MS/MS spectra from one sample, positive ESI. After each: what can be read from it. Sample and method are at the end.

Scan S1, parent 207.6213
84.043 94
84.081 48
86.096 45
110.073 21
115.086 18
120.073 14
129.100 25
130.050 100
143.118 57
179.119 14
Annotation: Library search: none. No formula scored well. Retention 1.1 min.

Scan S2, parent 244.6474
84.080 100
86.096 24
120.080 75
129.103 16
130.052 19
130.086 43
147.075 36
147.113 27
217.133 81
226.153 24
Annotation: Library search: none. No formula scored well. Retention 0.9 min.

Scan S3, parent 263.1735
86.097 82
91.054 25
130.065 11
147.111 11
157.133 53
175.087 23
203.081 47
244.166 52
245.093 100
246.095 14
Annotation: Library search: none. No formula scored well. Low-mass fragments fit 147.111 C6H15N2O2+, 130.065 C9H8N+, 86.097 C5H12N+. Commonly read as 86.097 (leucine or isoleucine immonium), though other structures fit. Retention 1.2 min.

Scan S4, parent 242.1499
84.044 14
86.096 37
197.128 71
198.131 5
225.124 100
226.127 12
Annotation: [M+H]+ of C11H19N3O3; a weak lead is CC(C)CC1NC(=O)C(CCC(N)=O)NC1=O or something close to it. Class: Carboxylic acids and derivatives. Retention 1.2 min.
Ranked candidates for C11H19N3O3 [M+H]+: CC(C)CC1NC(=O)C(CCC(N)=O)NC1=O: 63% | 3-(5-butan-2-yl-3,6-dioxopiperazin-2-yl)propanamide, CCC(C)C1NC(=O)C(CCC(N)=O)NC1=O (in silico): 3% | other: 34%
Assigned peaks: 84.044: C4H6NO+ loss of C7H14N2O2 | 86.096: C5H12N+ loss of C6H8N2O3 | 197.128: C10H17N2O2+ loss of CH3NO | 225.124: C11H17N2O3+ loss of NH3

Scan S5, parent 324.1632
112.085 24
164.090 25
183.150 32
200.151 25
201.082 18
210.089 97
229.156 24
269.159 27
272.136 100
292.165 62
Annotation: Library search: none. No formula scored well. Retention 0.8 min.

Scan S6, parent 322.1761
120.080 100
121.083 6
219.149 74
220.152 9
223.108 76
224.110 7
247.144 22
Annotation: Likely Val-Phe-Gly, CC(C)C(N)C(=O)NC(Cc1ccccc1)C(=O)NCC(=O)O or a close isomer (C16H23N3O4, [M+H]+). Class: Polypeptides. Retention 1.3 min.
Ranked candidates for C16H23N3O4 [M+H]+: Val-Phe-Gly, CC(C)C(N)C(=O)NC(Cc1ccccc1)C(=O)NCC(=O)O: 79% | other: 21%
Assigned peaks: 120.080: C8H10N+ | 219.149: C13H19N2O+ loss of C3H5NO3 | 223.108: C11H15N2O3+ loss of C5H9NO | 247.144: C14H19N2O2+ loss of C2H5NO2

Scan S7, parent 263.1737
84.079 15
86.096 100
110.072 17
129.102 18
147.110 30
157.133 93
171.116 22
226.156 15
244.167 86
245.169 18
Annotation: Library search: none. No formula scored well. Low-mass fragments fit 86.096 C5H12N+, 84.079 C5H10N+. Commonly read as 86.096 (leucine or isoleucine immonium), 84.079 (lysine or pipecolate immonium), though other structures fit. Retention 0.7 min.

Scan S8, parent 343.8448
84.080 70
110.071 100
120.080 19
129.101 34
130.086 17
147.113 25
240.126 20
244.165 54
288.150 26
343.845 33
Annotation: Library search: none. No formula scored well. Low-mass fragments fit 84.080 C5H10N+. Commonly read as 84.080 (lysine or pipecolate immonium), though other structures fit. Retention 0.7 min.

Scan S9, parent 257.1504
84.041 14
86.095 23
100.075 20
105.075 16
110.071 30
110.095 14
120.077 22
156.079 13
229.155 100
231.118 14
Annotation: Likely formula C12H20N2O4 ([M+H]+, ion C12H21N2O4+). A better scan would help confirm this. Retention 1.2 min.
Assigned peaks: 86.095: C5H12N+ loss of C7H9NO4 | 100.075: C5H10NO+ loss of C7H11NO3 | 110.095: C7H12N+ loss of C5H9NO4 | 156.079: C11H10N+ loss of CH11NO4 | 229.155: C11H21N2O3+ loss of CO

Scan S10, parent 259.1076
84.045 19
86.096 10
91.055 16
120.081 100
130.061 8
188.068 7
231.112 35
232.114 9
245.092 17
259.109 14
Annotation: Best ion formula, uncertain: C14H15N2O3+. Retention 1.2 min.
Assigned peaks: 84.045: C4H6NO+ loss of C10H9NO2 | 91.055: C7H7+ loss of C7H8N2O3 | 120.081: C8H10N+ loss of C6H5NO3 | 231.112: C13H15N2O2+ loss of CO | 245.092: C13H13N2O3+ loss of CH2 | 259.109: C14H15N2O3+ precursor

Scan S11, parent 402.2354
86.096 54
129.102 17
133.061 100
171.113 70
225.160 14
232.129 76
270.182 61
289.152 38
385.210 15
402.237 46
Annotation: Likely formula C17H31N5O6 ([M+H]+, ion C17H32N5O6+). Retention 1.0 min.
Assigned peaks: 86.096: C5H12N+ | 129.102: C6H13N2O+ | 133.061: C4H9N2O3+ | 171.113: C8H15N2O2+ | 225.160: C12H21N2O2+ loss of C5H11N3O4 | 232.129: C9H18N3O4+ loss of C8H14N2O2 | 270.182: C13H24N3O3+ loss of C4H8N2O3 | 385.210: C17H29N4O6+ loss of NH3 | 402.237: C17H32N5O6+ precursor

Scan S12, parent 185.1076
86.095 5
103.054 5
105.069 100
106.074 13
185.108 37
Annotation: Likely formula C12H13N2 ([M]+, ion C12H13N2+). A better scan would help confirm this. Retention 0.8 min.
Ranked candidates for C12H13N2 [M]+: 1-[(3-methylphenyl)methyl]pyrazin-1-ium, Cc1cccc(C[n+]2ccncc2)c1: 43% | 1-[(4-methylphenyl)methyl]pyrazin-1-ium, Cc1ccc(C[n+]2ccncc2)cc1: 10% | 1-(2-phenylethyl)pyrazin-1-ium, c1ccc(CC[n+]2ccncc2)cc1: 3% | other: 44%
Assigned peaks: 103.054: C8H7+ loss of C4H6N2 | 105.069: C8H9+ loss of C4H4N2 | 185.108: C12H13N2+ precursor

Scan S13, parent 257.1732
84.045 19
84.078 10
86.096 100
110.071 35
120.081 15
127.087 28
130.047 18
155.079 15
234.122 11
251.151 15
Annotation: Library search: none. No formula scored well. Low-mass fragments fit 120.081 C8H10N+, 86.096 C5H12N+. Commonly read as 120.081 (phenylalanine immonium), 86.096 (leucine or isoleucine immonium), though other structures fit. Retention 1.3 min.

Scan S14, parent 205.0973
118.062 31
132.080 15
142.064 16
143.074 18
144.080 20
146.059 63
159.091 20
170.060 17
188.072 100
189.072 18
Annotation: [M+H]+ of C11H12N2O2, probably Tryptophan, NC(Cc1c[nH]c2ccccc12)C(=O)O. Class: Indoles and derivatives. Retention 1.1 min.
Ranked candidates for C11H12N2O2 [M+H]+: Tryptophan, NC(Cc1c[nH]c2ccccc12)C(=O)O: 88% | other: 12%
Assigned peaks: 132.080: C9H10N+ (*Cc1c[nH]c2ccccc12) | 142.064: C10H8N+ loss of CH5NO2 | 144.080: C10H10N+ loss of CH3NO2 | 146.059: C9H8NO+ loss of C2H5NO | 159.091: C10H11N2+ tryptophan immonium | 170.060: C11H8NO+ loss of H2O + NH3 | 188.072: C11H10NO2+ loss of NH3

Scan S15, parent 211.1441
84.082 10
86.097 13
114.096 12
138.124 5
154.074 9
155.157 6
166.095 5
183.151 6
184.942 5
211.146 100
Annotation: Best ion formula, uncertain: C11H19N2O2+. Retention 1.2 min.

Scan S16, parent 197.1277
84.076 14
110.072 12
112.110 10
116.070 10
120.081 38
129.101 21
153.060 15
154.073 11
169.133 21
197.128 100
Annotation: Best ion formula, uncertain: C10H17N2O2+. A better scan would help confirm this. Retention 1.2 min.
Assigned peaks: 112.110: C7H14N+ loss of C3H3NO2 | 116.070: C5H10NO2+ loss of C5H7N | 120.081: C8H10N+ loss of C2H7NO2 | 129.101: C6H13N2O+ loss of C4H4O | 169.133: C9H17N2O+ loss of CO | 197.128: C10H17N2O2+ precursor

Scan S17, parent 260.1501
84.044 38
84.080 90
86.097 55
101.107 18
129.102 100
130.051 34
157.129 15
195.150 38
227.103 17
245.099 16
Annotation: Best ion formula, uncertain: C12H22NO5+. This spectrum alone may not be enough to confirm it. Retention 1.0 min.

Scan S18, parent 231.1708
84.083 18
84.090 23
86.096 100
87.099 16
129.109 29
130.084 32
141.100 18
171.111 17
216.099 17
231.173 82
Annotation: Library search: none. No formula scored well. Low-mass fragments fit 86.096 C5H12N+. Commonly read as 86.096 (leucine or isoleucine immonium), though other structures fit. Retention 1.1 min.

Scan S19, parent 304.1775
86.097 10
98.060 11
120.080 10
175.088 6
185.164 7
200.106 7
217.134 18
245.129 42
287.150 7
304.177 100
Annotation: Likely N=C(N)NCCCC1NC(=O)C(Cc2ccccc2)NC1=O or a close isomer (C15H21N5O2, [M+H]+). Class: Carboxylic acids and derivatives. Retention 0.8 min.
Ranked candidates for C15H21N5O2 [M+H]+: N=C(N)NCCCC1NC(=O)C(Cc2ccccc2)NC1=O: 76% | other: 24%
Assigned peaks: 86.097: C5H12N+ | 98.060: C5H8NO+ | 120.080: C8H10N+ loss of C7H12N4O2 | 175.088: C10H11N2O+ loss of C5H11N3O | 200.106: C13H14NO+ loss of C2H8N4O | 217.134: C13H17N2O+ loss of C2H5N3O | 245.129: C14H17N2O2+ loss of CH5N3 | 287.150: C15H19N4O2+ loss of NH3 | 304.177: C15H22N5O2+ precursor

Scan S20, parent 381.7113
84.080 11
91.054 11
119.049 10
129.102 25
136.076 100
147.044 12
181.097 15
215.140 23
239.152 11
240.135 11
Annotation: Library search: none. No formula scored well. Low-mass fragments fit 91.054 C7H7+, 84.080 C5H10N+. Retention 0.6 min.

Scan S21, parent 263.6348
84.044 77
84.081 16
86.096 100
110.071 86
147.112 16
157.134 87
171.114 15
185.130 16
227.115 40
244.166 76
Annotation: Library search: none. No formula scored well. Retention 0.7 min.

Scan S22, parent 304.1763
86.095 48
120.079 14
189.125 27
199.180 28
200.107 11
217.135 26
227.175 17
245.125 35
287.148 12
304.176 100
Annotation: Likely formula C15H21N5O2 ([M+H]+, ion C15H22N5O2+). Retention 1.2 min.
Ranked candidates for C15H21N5O2 [M+H]+: N=C(N)NCCCC1NC(=O)C(Cc2ccccc2)NC1=O: 41% | other: 59%
Assigned peaks: 86.095: C5H12N+ | 120.079: C8H10N+ loss of C7H12N4O2 | 200.107: C13H14NO+ loss of C2H8N4O | 217.135: C13H17N2O+ loss of C2H5N3O | 287.148: C15H19N4O2+ loss of NH3 | 304.176: C15H22N5O2+ precursor

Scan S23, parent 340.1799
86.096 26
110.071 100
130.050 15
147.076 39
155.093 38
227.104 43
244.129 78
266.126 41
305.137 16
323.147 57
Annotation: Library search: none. No formula scored well. Low-mass fragments fit 86.096 C5H12N+. Commonly read as 86.096 (leucine or isoleucine immonium), though other structures fit. Retention 0.8 min.

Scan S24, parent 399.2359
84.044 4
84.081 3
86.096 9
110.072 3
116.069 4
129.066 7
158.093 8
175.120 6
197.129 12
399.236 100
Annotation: Likely Pyroglutamylisoleucylarginine, CCC(C)C(NC(=O)C1CCC(=O)N1)C(=O)NC(CCCN=C(N)N)C(=O)O or a close isomer (C17H30N6O5, [M+H]+). Class: Polypeptides. Retention 0.8 min.
Ranked candidates for C17H30N6O5 [M+H]+: CC(C)CC(NC(=O)C1CCC(=O)N1)C(=O)NC(CCCN=C(N)N)C(=O)O: 13% | Pyroglutamylisoleucylarginine, CCC(C)C(NC(=O)C1CCC(=O)N1)C(=O)NC(CCCN=C(N)N)C(=O)O: 8% | other: 79%
Assigned peaks: 84.044: C4H6NO+ | 84.081: C5H10N+ | 86.096: C5H12N+ | 110.072: C5H8N3+ | 116.069: C5H10NO2+ | 129.066: C5H9N2O2+ | 158.093: C6H12N3O2+ | 197.129: C10H17N2O2+ | 399.236: C17H31N6O5+ precursor

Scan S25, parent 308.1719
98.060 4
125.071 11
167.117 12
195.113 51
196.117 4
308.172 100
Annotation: Likely formula C14H21N5O3 ([M+H]+, ion C14H22N5O3+). Retention 0.6 min.
Assigned peaks: 98.060: C5H8NO+ | 125.071: C6H9N2O+ loss of C8H13N3O2 | 167.117: C9H15N2O+ loss of C5H7N3O2 | 195.113: C10H15N2O2+ loss of C4H7N3O | 308.172: C14H22N5O3+ precursor

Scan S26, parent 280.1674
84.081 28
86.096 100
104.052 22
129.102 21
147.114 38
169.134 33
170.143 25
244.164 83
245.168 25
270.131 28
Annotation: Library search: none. No formula scored well. Low-mass fragments fit 86.096 C5H12N+, 84.081 C5H10N+. Commonly read as 86.096 (leucine or isoleucine immonium), 84.081 (lysine or pipecolate immonium), though other structures fit. Retention 1.2 min.

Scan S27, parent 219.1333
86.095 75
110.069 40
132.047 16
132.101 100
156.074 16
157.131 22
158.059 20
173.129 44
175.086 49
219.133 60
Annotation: [M+H]+ of C9H18N2O4; a weak lead is Serylleucine, CC(C)CC(NC(=O)C(N)CO)C(=O)O or something close to it. Class: Carboxylic acids and derivatives. Retention 0.6 min.
Ranked candidates for C9H18N2O4 [M+H]+: Serylleucine, CC(C)CC(NC(=O)C(N)CO)C(=O)O: 24% | Ser-Ile, CCC(C)C(NC(=O)C(N)CO)C(=O)O: 5% | other: 71%
Assigned peaks: 86.095: C5H12N+ loss of C4H7NO4 | 132.101: C6H14NO2+ loss of C3H5NO2 | 173.129: C8H17N2O2+ loss of CH2O2 | 219.133: C9H19N2O4+ precursor

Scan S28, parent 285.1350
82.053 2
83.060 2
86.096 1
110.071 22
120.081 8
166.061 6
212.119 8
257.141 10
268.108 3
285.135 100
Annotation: Likely CYCLO(-HIS-PHE), O=C1NC(Cc2cnc[nH]2)C(=O)NC1Cc1ccccc1 or a close isomer (C15H16N4O2, [M+H]+). Class: Carboxylic acids and derivatives. Retention 0.8 min.
Ranked candidates: CYCLO(-HIS-PHE), O=C1NC(Cc2cnc[nH]2)C(=O)NC1Cc1ccccc1 as [M+H]+: 71% | Phe-his, NC(Cc1ccccc1)C(=O)NC(Cc1cnc[nH]1)C(=O)O as [M+H-H2O]+: 9% | other: 20%
Assigned peaks: 83.060: C4H7N2+ | 86.096: C5H12N+ loss of C10H5N3O2 | 110.071: C5H8N3+ loss of C10H9NO2 | 120.081: C8H10N+ loss of C7H7N3O2 | 166.061: C7H8N3O2+ loss of C8H9N | 257.141: C14H17N4O+ loss of CO | 268.108: C15H14N3O2+ loss of NH3 | 285.135: C15H17N4O2+ precursor

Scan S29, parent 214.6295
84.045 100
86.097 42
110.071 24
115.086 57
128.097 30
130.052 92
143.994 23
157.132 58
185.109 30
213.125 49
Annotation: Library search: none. No formula scored well. Retention 1.0 min.

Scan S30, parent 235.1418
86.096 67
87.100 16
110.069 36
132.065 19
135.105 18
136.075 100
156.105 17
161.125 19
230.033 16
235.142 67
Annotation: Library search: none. No formula scored well. Low-mass fragments fit 132.065 C5H10NO3+, 86.096 C5H12N+. Commonly read as 86.096 (leucine or isoleucine immonium), though other structures fit. Retention 1.3 min.

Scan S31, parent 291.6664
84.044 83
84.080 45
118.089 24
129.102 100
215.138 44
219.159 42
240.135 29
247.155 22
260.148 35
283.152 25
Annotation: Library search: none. No formula scored well. Low-mass fragments fit 84.080 C5H10N+. Commonly read as 84.080 (lysine or pipecolate immonium), though other structures fit. Retention 0.8 min.

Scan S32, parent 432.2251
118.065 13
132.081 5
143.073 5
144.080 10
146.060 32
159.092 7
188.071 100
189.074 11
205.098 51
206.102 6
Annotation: [M+H]+ of C21H29N5O5; a weak lead is CC(C)CC(NC(=O)C(N)CC(N)=O)C(=O)NC(Cc1c[nH]c2ccccc12)C(=O)O or something close to it. Class: Polypeptides. Retention 0.9 min.
Ranked candidates for C21H29N5O5 [M+H]+: CC(C)CC(NC(=O)C(N)CC(N)=O)C(=O)NC(Cc1c[nH]c2ccccc12)C(=O)O: 23% | CCC(C)C(NC(=O)C(N)CC(N)=O)C(=O)NC(Cc1c[nH]c2ccccc12)C(=O)O: 7% | other: 70%
Assigned peaks: 118.065: C8H8N+ | 132.081: C9H10N+ | 144.080: C10H10N+ | 146.060: C9H8NO+ | 159.092: C10H11N2+ | 188.071: C11H10NO2+ | 205.098: C11H13N2O2+

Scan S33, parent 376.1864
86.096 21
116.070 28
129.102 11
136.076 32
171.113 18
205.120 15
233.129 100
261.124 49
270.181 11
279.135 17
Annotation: Likely Pro-Tyr-Pro, O=C(NC(Cc1ccc(O)cc1)C(=O)N1CCCC1C(=O)O)C1CCCN1 or a close isomer (C19H25N3O5, [M+H]+). Retention 1.2 min.
Ranked candidates for C19H25N3O5 [M+H]+: Pro-Tyr-Pro, O=C(NC(Cc1ccc(O)cc1)C(=O)N1CCCC1C(=O)O)C1CCCN1: 70% | other: 30%
Assigned peaks: 86.096: C5H12N+ | 116.070: C5H10NO2+ | 129.102: C6H13N2O+ | 136.076: C8H10NO+ | 171.113: C8H15N2O2+ | 205.120: C8H17N2O4+ loss of C11H9NO | 233.129: C13H17N2O2+ loss of C6H9NO3 | 261.124: C14H17N2O3+ loss of C5H9NO2 | 279.135: C14H19N2O4+ loss of C5H7NO

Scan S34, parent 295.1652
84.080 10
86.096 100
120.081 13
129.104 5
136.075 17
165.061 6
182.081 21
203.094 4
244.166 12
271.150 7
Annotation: [M+H]+ of C15H22N2O4; a weak lead is H-Leu-Tyr-OH, CC(C)CC(N)C(=O)NC(Cc1ccc(O)cc1)C(=O)O or something close to it. Class: Carboxylic acids and derivatives. Retention 1.2 min.
Ranked candidates for C15H22N2O4 [M+H]+: H-Leu-Tyr-OH, CC(C)CC(N)C(=O)NC(Cc1ccc(O)cc1)C(=O)O: 63% | Ile-Tyr, CCC(C)C(N)C(=O)NC(Cc1ccc(O)cc1)C(=O)O: 12% | other: 25%
Assigned peaks: 84.080: C5H10N+ | 86.096: C5H12N+ | 120.081: C8H10N+ loss of C7H13NO4 | 136.075: C8H10NO+ loss of C7H13NO3 | 182.081: C9H12NO3+ loss of C6H11NO

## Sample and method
Organism listed for the study: Escherichia coli
Mass spectrometer: maXis 4G
Study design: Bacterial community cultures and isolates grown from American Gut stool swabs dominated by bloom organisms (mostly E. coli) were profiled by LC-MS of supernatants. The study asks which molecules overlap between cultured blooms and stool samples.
Extract: solid-phase extraction, methanol eluate
Medium: tryptic soy broth
Material: culture supernatant
Data set: AMG Bloom Attack
MassIVE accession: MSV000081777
